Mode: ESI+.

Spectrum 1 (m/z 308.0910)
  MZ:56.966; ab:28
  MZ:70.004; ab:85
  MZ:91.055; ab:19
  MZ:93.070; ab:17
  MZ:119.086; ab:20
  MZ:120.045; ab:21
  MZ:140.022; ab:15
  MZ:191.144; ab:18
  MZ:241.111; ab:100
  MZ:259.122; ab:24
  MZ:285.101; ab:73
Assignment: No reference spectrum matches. No formula scored well. Low-mass fragments fit 119.086 C9H11+, 93.070 C7H9+, 91.055 C7H7+. Retention time: 300 s.

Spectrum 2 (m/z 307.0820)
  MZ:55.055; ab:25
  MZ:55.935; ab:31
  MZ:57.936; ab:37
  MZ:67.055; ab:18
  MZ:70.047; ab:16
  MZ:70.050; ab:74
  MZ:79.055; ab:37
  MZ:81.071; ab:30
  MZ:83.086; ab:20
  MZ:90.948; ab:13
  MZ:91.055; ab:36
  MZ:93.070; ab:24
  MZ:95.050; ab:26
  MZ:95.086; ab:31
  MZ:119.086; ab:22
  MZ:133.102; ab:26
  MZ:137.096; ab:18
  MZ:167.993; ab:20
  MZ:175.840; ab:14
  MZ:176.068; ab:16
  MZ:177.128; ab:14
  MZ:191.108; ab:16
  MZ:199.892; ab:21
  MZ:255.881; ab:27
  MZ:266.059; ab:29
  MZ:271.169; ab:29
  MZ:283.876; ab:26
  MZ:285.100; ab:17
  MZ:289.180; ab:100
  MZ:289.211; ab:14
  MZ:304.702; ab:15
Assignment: Tentative composition C16H11N4O3+. This spectrum alone may not be enough to confirm it. Retention time: 297 s.

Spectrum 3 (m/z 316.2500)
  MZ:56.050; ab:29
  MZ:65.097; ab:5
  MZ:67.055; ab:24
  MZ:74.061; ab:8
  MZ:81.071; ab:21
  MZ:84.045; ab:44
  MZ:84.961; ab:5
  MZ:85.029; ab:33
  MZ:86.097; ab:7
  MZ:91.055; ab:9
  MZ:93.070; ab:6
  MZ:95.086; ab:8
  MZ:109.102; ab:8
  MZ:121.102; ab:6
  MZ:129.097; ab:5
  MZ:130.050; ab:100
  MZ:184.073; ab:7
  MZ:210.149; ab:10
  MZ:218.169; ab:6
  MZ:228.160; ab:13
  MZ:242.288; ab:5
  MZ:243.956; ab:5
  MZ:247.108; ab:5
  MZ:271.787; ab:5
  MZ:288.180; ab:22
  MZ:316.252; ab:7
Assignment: Tentative composition C17H34NO4+. A better scan would help confirm this. Retention time: 298 s.
Fragment ions: 56.050 C3H6N+; 67.055 C5H7+; 74.061 C3H8NO+; 81.071 C6H9+; 84.045 C4H6NO+; 85.029 C4H5O2+; 86.097 C5H12N+; 91.055 C7H7+; 93.070 C7H9+; 95.086 C7H11+; 109.102 C8H13+; 121.102 C9H13+; 130.050 C5H8NO3+; 228.160 C12H22NO3+ (C5H12O lost); 316.252 C17H34NO4+ precursor

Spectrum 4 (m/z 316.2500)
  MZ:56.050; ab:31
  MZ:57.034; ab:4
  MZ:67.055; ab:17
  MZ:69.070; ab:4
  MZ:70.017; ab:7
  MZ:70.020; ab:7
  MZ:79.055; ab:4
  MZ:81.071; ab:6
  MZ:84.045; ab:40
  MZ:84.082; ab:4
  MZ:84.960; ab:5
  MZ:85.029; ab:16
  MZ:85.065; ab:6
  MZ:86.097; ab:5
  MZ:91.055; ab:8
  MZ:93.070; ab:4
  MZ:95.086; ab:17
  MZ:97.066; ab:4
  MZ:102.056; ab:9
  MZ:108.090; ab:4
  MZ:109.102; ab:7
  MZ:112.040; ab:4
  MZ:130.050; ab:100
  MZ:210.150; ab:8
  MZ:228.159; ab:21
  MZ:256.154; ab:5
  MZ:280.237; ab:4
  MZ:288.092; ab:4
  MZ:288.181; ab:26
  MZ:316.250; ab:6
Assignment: Tentative composition C17H34NO4+. A better scan would help confirm this. Retention time: 296 s.
Fragment ions: 56.050 C3H6N+; 57.034 C3H5O+; 67.055 C5H7+; 81.071 C6H9+; 84.045 C4H6NO+; 85.029 C4H5O2+; 85.065 C5H9O+; 86.097 C5H12N+; 91.055 C7H7+; 93.070 C7H9+; 95.086 C7H11+; 97.066 C6H9O+; 102.056 C4H8NO2+; 109.102 C8H13+; 130.050 C5H8NO3+; 228.159 C12H22NO3+ (C5H12O lost); 316.250 C17H34NO4+ precursor

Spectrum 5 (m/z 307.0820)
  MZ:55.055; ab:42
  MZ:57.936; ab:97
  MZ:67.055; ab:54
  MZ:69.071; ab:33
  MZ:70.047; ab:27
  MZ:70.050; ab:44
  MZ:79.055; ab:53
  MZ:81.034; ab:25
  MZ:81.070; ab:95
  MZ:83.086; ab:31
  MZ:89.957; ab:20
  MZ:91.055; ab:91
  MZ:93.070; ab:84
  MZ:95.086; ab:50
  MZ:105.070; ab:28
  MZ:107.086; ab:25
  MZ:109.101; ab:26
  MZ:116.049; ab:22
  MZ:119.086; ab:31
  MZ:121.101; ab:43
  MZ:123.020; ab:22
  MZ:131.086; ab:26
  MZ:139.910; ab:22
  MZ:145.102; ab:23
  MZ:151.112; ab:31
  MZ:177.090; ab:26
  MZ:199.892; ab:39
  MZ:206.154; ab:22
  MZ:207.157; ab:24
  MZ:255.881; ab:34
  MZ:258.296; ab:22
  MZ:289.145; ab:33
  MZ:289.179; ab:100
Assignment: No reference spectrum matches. No formula scored well. Low-mass fragments fit 145.102 C11H13+, 131.086 C10H11+, 109.101 C8H13+, 107.086 C8H11+, 105.070 C8H9+, 95.086 C7H11+, 93.070 C7H9+, 91.055 C7H7+, 83.086 C6H11+, 81.070 C6H9+, 79.055 C6H7+, 69.071 C5H9+, 67.055 C5H7+, 55.055 C4H7+. Retention time: 301 s.

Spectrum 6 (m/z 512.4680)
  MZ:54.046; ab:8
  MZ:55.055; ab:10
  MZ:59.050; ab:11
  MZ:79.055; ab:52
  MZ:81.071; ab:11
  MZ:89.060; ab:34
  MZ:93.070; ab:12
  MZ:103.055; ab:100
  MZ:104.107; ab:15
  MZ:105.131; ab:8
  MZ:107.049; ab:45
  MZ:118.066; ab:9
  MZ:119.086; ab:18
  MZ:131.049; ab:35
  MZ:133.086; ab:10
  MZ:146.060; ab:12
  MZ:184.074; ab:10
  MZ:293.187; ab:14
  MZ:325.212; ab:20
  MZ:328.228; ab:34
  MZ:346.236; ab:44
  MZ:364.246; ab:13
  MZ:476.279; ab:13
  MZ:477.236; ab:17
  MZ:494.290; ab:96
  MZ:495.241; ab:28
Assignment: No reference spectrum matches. No formula scored well. Low-mass fragments fit 119.086 C9H11+, 118.066 C8H8N+, 104.107 C5H14NO+, 103.055 C8H7+, 93.070 C7H9+, 89.060 C4H9O2+, 81.071 C6H9+, 79.055 C6H7+, 59.050 C3H7O+, 55.055 C4H7+. Retention time: 299 s.

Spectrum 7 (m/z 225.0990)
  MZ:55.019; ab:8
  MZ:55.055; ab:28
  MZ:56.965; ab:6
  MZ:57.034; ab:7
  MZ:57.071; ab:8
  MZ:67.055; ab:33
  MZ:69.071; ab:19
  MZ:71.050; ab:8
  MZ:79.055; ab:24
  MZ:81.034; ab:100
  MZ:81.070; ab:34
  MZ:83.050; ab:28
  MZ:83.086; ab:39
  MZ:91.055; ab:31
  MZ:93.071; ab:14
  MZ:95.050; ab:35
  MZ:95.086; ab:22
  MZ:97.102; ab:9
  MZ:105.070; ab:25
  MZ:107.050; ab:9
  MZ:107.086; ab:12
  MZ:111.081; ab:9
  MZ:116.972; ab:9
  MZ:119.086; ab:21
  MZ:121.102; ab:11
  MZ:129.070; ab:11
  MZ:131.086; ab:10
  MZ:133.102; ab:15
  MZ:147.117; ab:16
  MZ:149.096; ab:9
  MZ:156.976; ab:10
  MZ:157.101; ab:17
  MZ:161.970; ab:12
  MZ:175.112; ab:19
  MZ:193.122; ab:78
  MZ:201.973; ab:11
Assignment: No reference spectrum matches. No formula scored well. Low-mass fragments fit 157.101 C12H13+, 133.102 C10H13+, 131.086 C10H11+, 129.070 C10H9+, 121.102 C9H13+, 119.086 C9H11+, 107.086 C8H11+, 105.070 C8H9+, 95.086 C7H11+, 93.071 C7H9+, 91.055 C7H7+, 83.086 C6H11+, 81.070 C6H9+, 79.055 C6H7+, 69.071 C5H9+, 67.055 C5H7+, 57.071 C4H9+, 57.034 C3H5O+, 55.055 C4H7+, 55.019 C3H3O+. Retention time: 301 s.

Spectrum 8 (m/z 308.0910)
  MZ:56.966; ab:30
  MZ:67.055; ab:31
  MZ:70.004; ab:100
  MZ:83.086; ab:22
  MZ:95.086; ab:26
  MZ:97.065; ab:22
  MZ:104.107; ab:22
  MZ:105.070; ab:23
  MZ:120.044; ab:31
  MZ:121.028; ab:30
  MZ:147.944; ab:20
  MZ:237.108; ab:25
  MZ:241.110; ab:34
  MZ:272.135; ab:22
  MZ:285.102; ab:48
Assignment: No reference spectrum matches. No formula scored well. Low-mass fragments fit 104.107 C5H14NO+, 95.086 C7H11+, 83.086 C6H11+, 67.055 C5H7+. Retention time: 301 s.

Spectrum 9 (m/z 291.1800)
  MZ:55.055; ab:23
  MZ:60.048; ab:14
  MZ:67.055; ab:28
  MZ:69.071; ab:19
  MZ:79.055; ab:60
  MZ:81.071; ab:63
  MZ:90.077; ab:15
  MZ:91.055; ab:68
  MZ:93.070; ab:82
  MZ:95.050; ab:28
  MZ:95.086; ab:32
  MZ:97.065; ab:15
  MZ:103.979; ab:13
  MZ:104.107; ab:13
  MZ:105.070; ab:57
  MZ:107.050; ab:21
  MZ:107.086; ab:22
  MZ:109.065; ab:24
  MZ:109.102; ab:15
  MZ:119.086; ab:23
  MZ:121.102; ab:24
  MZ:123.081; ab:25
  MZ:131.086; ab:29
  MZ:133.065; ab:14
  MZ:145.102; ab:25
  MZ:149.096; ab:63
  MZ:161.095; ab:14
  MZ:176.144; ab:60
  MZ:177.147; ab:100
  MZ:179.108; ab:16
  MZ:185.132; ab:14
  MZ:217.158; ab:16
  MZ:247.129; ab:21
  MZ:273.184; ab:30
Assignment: Likely formula C14H26O6 ([M+H]+, ion C14H27O6+). A better scan would help confirm this. Retention time: 299 s.
Chance of each structure for C14H26O6 [M+H]+: 0.42 6-[2-(2-butoxyethoxy)ethoxy]-6-oxohexanoic acid, CCCCOCCOCCOC(=O)CCCCC(=O)O; 0.58 none of these
Fragment ions: 55.055 C4H7+; 67.055 C5H7+; 69.071 C5H9+; 79.055 C6H7+; 81.071 C6H9+; 91.055 C7H7+; 93.070 C7H9+; 95.050 C6H7O+; 95.086 C7H11+; 97.065 C6H9O+; 105.070 C8H9+; 107.050 C7H7O+; 107.086 C8H11+; 109.065 C7H9O+; 109.102 C8H13+; 119.086 C9H11+; 121.102 C9H13+; 123.081 C8H11O+; 131.086 C10H11+; 133.065 C9H9O+; 145.102 C11H13+; 149.096 C10H13O+; 161.095 C11H13O+; 177.147 C9H21O3+; 179.108 C11H15O2+

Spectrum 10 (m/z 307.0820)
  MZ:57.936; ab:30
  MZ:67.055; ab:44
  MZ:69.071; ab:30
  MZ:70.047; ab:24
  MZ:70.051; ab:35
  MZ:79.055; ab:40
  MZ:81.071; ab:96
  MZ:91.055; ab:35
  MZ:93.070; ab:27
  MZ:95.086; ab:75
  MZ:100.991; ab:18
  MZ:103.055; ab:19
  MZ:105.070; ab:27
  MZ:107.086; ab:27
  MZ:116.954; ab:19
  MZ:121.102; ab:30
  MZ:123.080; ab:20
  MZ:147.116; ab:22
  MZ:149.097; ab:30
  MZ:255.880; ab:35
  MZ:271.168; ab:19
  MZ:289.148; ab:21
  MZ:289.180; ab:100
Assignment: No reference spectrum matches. No formula scored well. Low-mass fragments fit 121.102 C9H13+, 107.086 C8H11+, 105.070 C8H9+, 103.055 C8H7+, 95.086 C7H11+, 93.070 C7H9+, 91.055 C7H7+, 81.071 C6H9+, 79.055 C6H7+, 69.071 C5H9+, 67.055 C5H7+. Retention time: 298 s.

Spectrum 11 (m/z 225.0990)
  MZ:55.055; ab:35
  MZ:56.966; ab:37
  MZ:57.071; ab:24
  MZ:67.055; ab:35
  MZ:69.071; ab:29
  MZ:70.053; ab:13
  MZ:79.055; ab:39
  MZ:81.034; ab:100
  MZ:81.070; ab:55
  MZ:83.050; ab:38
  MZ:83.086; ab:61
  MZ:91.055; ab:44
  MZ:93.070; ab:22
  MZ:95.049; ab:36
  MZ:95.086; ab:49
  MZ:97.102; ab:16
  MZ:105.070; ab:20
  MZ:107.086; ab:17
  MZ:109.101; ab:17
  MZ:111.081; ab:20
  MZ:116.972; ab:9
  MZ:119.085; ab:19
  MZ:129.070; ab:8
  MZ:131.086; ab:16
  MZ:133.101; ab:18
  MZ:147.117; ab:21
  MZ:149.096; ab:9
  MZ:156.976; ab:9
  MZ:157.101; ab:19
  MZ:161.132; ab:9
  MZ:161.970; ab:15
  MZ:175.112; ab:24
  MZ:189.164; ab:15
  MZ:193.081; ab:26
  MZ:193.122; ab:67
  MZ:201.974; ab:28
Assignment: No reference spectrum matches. No formula scored well. Low-mass fragments fit 109.101 C8H13+, 105.070 C8H9+, 95.086 C7H11+, 93.070 C7H9+, 91.055 C7H7+, 83.086 C6H11+, 81.070 C6H9+, 79.055 C6H7+, 69.071 C5H9+, 67.055 C5H7+, 57.071 C4H9+, 55.055 C4H7+. Retention time: 300 s.

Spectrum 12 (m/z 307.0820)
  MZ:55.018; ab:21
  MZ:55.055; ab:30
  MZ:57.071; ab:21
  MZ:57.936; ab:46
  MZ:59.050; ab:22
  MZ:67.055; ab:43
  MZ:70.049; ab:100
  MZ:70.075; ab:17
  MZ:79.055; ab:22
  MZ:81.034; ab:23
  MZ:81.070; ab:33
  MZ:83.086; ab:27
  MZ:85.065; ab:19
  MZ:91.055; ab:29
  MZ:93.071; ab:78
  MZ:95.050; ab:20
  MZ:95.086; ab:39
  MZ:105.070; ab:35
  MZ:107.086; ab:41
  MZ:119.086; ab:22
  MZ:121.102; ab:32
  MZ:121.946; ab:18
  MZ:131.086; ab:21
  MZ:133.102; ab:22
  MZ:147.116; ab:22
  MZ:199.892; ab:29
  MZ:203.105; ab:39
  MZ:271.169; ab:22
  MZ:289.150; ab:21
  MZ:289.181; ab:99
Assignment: Tentative composition C15H15O7+. This spectrum alone may not be enough to confirm it. Retention time: 300 s.
Fragment ions: 55.018 C3H3O+; 55.055 C4H7+; 57.071 C4H9+; 59.050 C3H7O+; 67.055 C5H7+; 79.055 C6H7+; 81.034 C5H5O+; 81.070 C6H9+; 85.065 C5H9O+; 91.055 C7H7+; 93.071 C7H9+; 95.050 C6H7O+; 95.086 C7H11+; 105.070 C8H9+; 107.086 C8H11+; 119.086 C9H11+; 131.086 C10H11+

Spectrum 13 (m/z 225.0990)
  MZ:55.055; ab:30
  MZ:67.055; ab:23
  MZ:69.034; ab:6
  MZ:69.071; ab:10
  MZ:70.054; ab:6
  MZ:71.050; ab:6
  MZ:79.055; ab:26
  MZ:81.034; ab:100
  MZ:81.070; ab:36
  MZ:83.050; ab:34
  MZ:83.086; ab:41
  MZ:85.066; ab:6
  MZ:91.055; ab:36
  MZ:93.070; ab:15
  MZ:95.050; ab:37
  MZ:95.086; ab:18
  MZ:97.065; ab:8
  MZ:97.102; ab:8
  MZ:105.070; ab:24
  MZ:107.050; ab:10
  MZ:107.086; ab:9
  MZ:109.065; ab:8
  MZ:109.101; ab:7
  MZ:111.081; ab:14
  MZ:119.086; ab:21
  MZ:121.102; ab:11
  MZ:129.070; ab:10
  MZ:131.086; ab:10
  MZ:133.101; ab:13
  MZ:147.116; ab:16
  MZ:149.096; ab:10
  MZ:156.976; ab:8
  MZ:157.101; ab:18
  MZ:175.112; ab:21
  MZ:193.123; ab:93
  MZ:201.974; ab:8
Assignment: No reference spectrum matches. No formula scored well. Low-mass fragments fit 157.101 C12H13+, 133.101 C10H13+, 131.086 C10H11+, 129.070 C10H9+, 121.102 C9H13+, 119.086 C9H11+, 109.101 C8H13+, 107.086 C8H11+, 105.070 C8H9+, 95.086 C7H11+, 93.070 C7H9+, 91.055 C7H7+, 83.086 C6H11+, 81.070 C6H9+, 79.055 C6H7+, 69.071 C5H9+, 67.055 C5H7+, 55.055 C4H7+. Retention time: 303 s.

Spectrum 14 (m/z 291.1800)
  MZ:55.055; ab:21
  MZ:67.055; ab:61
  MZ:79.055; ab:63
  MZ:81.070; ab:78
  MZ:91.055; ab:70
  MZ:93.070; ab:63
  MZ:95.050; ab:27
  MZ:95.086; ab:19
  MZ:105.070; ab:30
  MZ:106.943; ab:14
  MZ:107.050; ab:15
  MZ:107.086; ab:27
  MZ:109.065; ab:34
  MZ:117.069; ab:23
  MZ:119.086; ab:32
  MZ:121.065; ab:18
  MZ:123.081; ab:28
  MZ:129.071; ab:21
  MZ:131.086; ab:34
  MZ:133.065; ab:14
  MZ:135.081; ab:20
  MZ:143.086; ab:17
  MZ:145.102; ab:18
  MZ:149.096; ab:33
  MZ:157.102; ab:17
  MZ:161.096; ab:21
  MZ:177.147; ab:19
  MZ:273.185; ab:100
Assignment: Tentative composition C14H27O6+. Retention time: 301 s.
Fragment ions: 55.055 C4H7+; 67.055 C5H7+; 79.055 C6H7+; 81.070 C6H9+; 91.055 C7H7+; 93.070 C7H9+; 95.050 C6H7O+; 95.086 C7H11+; 105.070 C8H9+; 107.050 C7H7O+; 107.086 C8H11+; 109.065 C7H9O+; 117.069 C9H9+; 119.086 C9H11+; 121.065 C8H9O+; 123.081 C8H11O+; 129.071 C10H9+; 131.086 C10H11+; 133.065 C9H9O+; 135.081 C9H11O+; 143.086 C11H11+; 145.102 C11H13+; 149.096 C10H13O+; 157.102 C12H13+; 161.096 C11H13O+

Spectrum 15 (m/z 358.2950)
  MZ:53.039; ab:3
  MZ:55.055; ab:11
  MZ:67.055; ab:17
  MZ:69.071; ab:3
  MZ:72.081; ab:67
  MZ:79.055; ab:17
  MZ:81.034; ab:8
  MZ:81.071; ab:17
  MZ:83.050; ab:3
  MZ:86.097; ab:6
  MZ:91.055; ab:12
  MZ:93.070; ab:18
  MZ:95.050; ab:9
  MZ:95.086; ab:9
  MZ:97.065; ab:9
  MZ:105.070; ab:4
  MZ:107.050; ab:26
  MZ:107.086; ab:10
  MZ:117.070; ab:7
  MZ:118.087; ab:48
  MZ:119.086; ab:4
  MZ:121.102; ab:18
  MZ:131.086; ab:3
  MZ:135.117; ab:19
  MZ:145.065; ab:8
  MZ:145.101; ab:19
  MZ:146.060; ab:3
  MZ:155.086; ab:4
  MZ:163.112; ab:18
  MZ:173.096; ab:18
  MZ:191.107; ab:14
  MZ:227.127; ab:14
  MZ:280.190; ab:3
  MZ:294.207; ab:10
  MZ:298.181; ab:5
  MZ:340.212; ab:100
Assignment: Tentative composition C20H40NO4+. A better scan would help confirm this. Retention time: 303 s.
Fragment ions: 55.055 C4H7+; 67.055 C5H7+; 72.081 C4H10N+; 79.055 C6H7+; 81.034 C5H5O+; 81.071 C6H9+; 86.097 C5H12N+; 91.055 C7H7+; 93.070 C7H9+; 95.050 C6H7O+; 95.086 C7H11+; 97.065 C6H9O+; 107.050 C7H7O+; 107.086 C8H11+; 117.070 C9H9+; 118.087 C5H12NO2+; 121.102 C9H13+; 135.117 C10H15+; 145.065 C10H9O+; 145.101 C11H13+; 163.112 C11H15O+; 173.096 C12H13O+; 191.107 C12H15O2+

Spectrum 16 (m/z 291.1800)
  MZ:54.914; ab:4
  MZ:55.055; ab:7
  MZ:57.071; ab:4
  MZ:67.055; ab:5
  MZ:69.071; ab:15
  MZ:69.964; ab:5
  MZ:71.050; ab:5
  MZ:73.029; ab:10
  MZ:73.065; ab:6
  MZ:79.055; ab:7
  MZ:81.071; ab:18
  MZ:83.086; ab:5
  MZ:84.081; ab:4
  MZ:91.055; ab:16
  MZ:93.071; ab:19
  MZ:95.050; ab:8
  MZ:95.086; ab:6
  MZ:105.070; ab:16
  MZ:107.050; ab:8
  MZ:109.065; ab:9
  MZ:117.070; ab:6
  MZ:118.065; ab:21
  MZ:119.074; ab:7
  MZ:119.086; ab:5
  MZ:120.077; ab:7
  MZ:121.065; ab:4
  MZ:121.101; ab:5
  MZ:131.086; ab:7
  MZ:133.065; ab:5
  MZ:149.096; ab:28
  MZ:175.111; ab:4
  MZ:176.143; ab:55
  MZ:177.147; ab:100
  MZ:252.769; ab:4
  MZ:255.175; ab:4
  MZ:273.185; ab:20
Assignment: The ion is C14H27O6+. A better scan would help confirm this. Retention time: 298 s.

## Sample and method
Species: Papio
Mass spectrometer: Q Exactive
Preparation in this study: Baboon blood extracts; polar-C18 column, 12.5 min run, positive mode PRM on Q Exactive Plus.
Material: blood
Method: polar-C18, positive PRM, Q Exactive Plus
Data set: Massive UTEP BB Pos PRM 04192019
